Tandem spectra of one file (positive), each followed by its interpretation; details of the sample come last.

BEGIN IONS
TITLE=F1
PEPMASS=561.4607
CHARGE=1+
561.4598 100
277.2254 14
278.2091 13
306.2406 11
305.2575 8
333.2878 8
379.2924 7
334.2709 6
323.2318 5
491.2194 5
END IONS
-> Tentative composition C32H62N2NaO4+. Elutes at 536 s.
Fragment ions: m/z 561.4598 precursor | m/z 379.2924 C20H40N2NaO3+ | m/z 334.2709 C19H37NNaO2+ | m/z 333.2878 C19H38N2NaO+ | m/z 306.2406 C17H33NNaO2+ | m/z 305.2575 C17H34N2NaO+ | m/z 278.2091 C15H29NNaO2+ | m/z 277.2254 C15H30N2NaO+

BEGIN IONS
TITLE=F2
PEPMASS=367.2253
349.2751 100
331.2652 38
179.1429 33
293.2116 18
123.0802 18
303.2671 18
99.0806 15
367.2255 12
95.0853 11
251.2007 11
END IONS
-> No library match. No formula scored well. Fragments with one fitting formula: 123.0802 C8H11O+, 99.0806 C6H11O+, 95.0853 C7H11+. Elutes at 565 s.

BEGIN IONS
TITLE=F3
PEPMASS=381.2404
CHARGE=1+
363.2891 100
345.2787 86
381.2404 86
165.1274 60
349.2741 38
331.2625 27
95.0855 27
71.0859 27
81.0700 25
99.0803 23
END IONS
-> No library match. No formula scored well. Fragments with one fitting formula: 165.1274 C11H17O+, 99.0803 C6H11O+, 95.0855 C7H11+, 81.0700 C6H9+, 71.0859 C5H11+. Elutes at 442 s.

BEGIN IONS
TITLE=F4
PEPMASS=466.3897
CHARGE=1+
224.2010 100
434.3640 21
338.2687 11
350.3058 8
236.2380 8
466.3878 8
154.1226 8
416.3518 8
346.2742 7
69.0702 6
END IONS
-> Likely formula C28H51NO4 ([M+H]+, ion C28H52NO4+). This scan alone may not settle the call. Elutes at 469 s.
Fragment ions: m/z 466.3878 precursor | m/z 434.3640 C27H48NO3+ loss of CH4O | m/z 416.3518 C27H46NO2+ loss of CH6O2 | m/z 350.3058 C22H40NO2+ | m/z 338.2687 C20H36NO3+ | m/z 236.2380 C16H30N+ | m/z 224.2010 C14H26NO+ | m/z 154.1226 C9H16NO+ | m/z 69.0702 C5H9+

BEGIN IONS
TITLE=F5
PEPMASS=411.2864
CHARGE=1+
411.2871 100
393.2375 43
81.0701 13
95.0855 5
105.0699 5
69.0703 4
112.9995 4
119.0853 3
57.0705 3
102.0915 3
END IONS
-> Ion formula C25H40NaO3+; adduct and structure open. Another ion of the same compound would help confirm this. Elutes at 484 s.

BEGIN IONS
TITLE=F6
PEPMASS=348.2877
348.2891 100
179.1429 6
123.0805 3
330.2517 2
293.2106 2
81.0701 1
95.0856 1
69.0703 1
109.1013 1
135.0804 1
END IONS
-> Tentative composition C20H39NNaO2+. Another ion of the same compound would help confirm this. Elutes at 448 s.
Fragment ions: m/z 348.2891 precursor | m/z 179.1429 C12H19O+ | m/z 135.0804 C9H11O+ | m/z 123.0805 C8H11O+ | m/z 109.1013 C8H13+ | m/z 95.0856 C7H11+ | m/z 81.0701 C6H9+ | m/z 69.0703 C5H9+

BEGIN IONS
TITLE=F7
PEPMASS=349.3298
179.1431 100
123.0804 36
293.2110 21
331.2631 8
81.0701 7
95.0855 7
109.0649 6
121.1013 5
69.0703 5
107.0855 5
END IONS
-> Tentative composition C23H42NO+. What was isolated is the M+1 isotope of that ion. Elutes at 498 s.

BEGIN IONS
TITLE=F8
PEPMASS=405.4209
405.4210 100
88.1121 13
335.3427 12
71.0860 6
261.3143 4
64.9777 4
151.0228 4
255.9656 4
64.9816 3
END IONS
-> Tentative composition C27H53N2+. Elutes at 555 s.
Fragment ions: m/z 405.4210 precursor | m/z 335.3427 C22H43N2+ loss of C5H10 | m/z 88.1121 C5H14N+ | m/z 71.0860 C5H11+

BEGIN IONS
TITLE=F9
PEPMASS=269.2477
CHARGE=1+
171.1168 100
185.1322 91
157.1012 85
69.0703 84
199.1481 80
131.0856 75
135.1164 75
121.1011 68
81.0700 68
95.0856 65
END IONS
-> Ion formula C17H33O2+; adduct and structure open. Elutes at 485 s.
Fragment ions: m/z 135.1164 C10H15+ | m/z 121.1011 C9H13+ | m/z 95.0856 C7H11+ | m/z 81.0700 C6H9+ | m/z 69.0703 C5H9+

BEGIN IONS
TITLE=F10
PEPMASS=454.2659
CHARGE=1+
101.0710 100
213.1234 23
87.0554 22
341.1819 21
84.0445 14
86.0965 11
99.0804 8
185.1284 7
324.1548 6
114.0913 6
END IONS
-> Tentative composition C21H36N5O6+. Elutes at 449 s.
Fragment ions: m/z 341.1819 C15H25N4O5+ | m/z 324.1548 C15H22N3O5+ | m/z 213.1234 C10H17N2O3+ | m/z 185.1284 C9H17N2O2+ | m/z 114.0913 C6H12NO+ | m/z 101.0710 C4H9N2O+ | m/z 99.0804 C6H11O+ | m/z 87.0554 C3H7N2O+ | m/z 86.0965 C5H12N+ | m/z 84.0445 C4H6NO+

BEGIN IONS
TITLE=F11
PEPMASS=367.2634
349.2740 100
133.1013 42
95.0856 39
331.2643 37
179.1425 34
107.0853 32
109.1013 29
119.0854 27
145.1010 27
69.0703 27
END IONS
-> Ion formula C25H35O2+; adduct and structure open. Elutes at 435 s.
Fragment ions: m/z 179.1425 C12H19O+ | m/z 145.1010 C11H13+ | m/z 133.1013 C10H13+ | m/z 119.0854 C9H11+ | m/z 109.1013 C8H13+ | m/z 107.0853 C8H11+ | m/z 95.0856 C7H11+ | m/z 69.0703 C5H9+

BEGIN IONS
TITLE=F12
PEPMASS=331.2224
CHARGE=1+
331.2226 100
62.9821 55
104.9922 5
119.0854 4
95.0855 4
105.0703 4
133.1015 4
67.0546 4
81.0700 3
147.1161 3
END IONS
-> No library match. No formula scored well. Fragments with one fitting formula: 133.1015 C10H13+, 119.0854 C9H11+, 105.0703 C8H9+, 95.0855 C7H11+, 81.0700 C6H9+, 67.0546 C5H7+. Elutes at 448 s.

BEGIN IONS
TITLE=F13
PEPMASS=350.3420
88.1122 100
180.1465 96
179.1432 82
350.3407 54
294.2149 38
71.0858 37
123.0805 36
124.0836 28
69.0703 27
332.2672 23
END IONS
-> Probably FA 18:2 amide of isoamylamine, C23H43NO, as [M+H]+. Elutes at 517 s.
Fragment ions: m/z 350.3407 precursor | m/z 179.1432 C12H19O+ | m/z 123.0805 C8H11O+ | m/z 88.1122 C5H14N+ | m/z 71.0858 C5H11+ | m/z 69.0703 C5H9+

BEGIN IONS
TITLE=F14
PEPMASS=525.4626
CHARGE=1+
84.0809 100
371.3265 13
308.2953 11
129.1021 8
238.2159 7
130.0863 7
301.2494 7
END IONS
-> Tentatively 6-(dodecanoylamino)-2-(tridecanoylamino)hexanoic acid, CCCCCCCCCCCCC(=O)NC(CCCCNC(=O)CCCCCCCCCCC)C(=O)O or a related isomer (C31H60N2O4, [M+H]+). Class: Carboxylic acids and derivatives. Elutes at 517 s.
Ranked candidates for C31H60N2O4 [M+H]+: 6-(dodecanoylamino)-2-(tridecanoylamino)hexanoic acid, CCCCCCCCCCCCC(=O)NC(CCCCNC(=O)CCCCCCCCCCC)C(=O)O: 18% | CCCCCCCCCCCCCCC(=O)NC(CCCCNC(=O)CCCCCCCCC)C(=O)O (in silico): 7% | CCCCCCCCCCCCCCC(=O)NCCCCC(NC(=O)CCCCCCCCC)C(=O)O (in silico): 4% | none of these: 71%
Fragment ions: m/z 371.3265 C21H43N2O3+ | m/z 308.2953 C20H38NO+ | m/z 301.2494 C16H33N2O3+ | m/z 238.2159 C15H28NO+ | m/z 130.0863 C6H12NO2+ | m/z 129.1021 C6H13N2O+ | m/z 84.0809 C5H10N+

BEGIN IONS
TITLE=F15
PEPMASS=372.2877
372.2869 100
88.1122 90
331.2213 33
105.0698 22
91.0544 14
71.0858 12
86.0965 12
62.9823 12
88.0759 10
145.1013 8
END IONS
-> Tentative composition C22H39NNaO2+. Another ion of the same compound would help confirm this. Elutes at 448 s.
Fragment ions: m/z 372.2869 precursor | m/z 145.1013 C11H13+ | m/z 105.0698 C8H9+ | m/z 91.0544 C7H7+ | m/z 88.1122 C5H14N+ | m/z 88.0759 C4H10NO+ | m/z 86.0965 C5H12N+ | m/z 71.0858 C5H11+

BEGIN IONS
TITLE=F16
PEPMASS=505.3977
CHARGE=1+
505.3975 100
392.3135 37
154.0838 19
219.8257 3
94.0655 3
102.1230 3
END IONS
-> Tentative composition C28H54N2NaO4+. Elutes at 505 s.
Fragment ions: m/z 505.3975 precursor | m/z 392.3135 C22H43NNaO3+ | m/z 154.0838 C6H13NNaO2+ | m/z 94.0655 C6H8N+

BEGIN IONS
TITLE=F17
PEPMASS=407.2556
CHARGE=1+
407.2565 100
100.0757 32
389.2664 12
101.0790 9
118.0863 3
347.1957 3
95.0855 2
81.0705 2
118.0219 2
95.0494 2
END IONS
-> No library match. No formula scored well. Fragments with one fitting formula: 118.0863 C5H12NO2+, 100.0757 C5H10NO+, 95.0855 C7H11+, 81.0705 C6H9+. Elutes at 455 s.

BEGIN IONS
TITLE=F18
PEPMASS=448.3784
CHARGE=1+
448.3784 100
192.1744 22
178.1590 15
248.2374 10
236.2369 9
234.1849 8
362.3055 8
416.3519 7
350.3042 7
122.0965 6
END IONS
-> Tentative composition C28H50NO3+. Elutes at 441 s.
Fragment ions: m/z 448.3784 precursor | m/z 416.3519 C27H46NO2+ loss of CH4O | m/z 362.3055 C23H40NO2+ loss of C5H10O | m/z 350.3042 C22H40NO2+ loss of C6H10O | m/z 248.2374 C17H30N+ | m/z 236.2369 C16H30N+ | m/z 234.1849 C15H24NO+ | m/z 192.1744 C13H22N+ | m/z 178.1590 C12H20N+ | m/z 122.0965 C8H12N+

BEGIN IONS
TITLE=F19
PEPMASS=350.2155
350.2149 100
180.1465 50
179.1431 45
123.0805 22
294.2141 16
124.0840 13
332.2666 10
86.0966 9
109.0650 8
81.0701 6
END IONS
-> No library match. No formula scored well. Fragments with one fitting formula: 123.0805 C8H11O+, 109.0650 C7H9O+, 86.0966 C5H12N+, 81.0701 C6H9+. Commonly read as 86.0966 (leucine or isoleucine immonium), though other structures fit. Elutes at 474 s.

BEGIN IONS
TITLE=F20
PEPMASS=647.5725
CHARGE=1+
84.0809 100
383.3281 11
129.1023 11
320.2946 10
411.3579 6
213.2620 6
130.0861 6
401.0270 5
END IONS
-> Tentative composition C40H75N2O4+. Elutes at 596 s.
Fragment ions: m/z 411.3579 C24H47N2O3+ | m/z 383.3281 C22H43N2O3+ | m/z 320.2946 C21H38NO+ | m/z 130.0861 C6H12NO2+ | m/z 129.1023 C6H13N2O+ | m/z 84.0809 C5H10N+

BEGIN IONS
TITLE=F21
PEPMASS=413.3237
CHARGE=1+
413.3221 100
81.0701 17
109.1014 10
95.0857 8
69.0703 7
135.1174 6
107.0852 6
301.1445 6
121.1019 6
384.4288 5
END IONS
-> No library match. No formula scored well. Fragments with one fitting formula: 135.1174 C10H15+, 109.1014 C8H13+, 107.0852 C8H11+, 95.0857 C7H11+, 81.0701 C6H9+, 69.0703 C5H9+. Elutes at 468 s.

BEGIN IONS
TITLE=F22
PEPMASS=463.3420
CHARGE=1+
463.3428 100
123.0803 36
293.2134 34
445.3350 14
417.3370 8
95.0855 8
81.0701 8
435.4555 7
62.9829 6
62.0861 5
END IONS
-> Ion formula C28H47O5+; adduct and structure open. Elutes at 562 s.

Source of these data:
Source given for the study: environmental samples
Instrument: Q Exactive
Method: C18 reversed-phase, positive mode, Q Exactive DDA
Dataset: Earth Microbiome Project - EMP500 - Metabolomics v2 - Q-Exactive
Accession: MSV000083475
